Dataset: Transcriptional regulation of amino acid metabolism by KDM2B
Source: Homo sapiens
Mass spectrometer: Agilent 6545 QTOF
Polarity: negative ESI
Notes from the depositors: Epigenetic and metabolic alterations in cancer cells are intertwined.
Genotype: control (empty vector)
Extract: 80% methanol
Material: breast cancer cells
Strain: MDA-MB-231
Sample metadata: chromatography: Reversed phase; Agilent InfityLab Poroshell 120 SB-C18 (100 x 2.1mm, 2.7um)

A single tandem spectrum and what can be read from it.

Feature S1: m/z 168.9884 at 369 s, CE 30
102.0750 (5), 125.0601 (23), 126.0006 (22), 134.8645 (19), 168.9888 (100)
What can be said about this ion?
Likely inorganic or metal-containing ion. A better scan would help confirm this. Estimated probability 0.78.
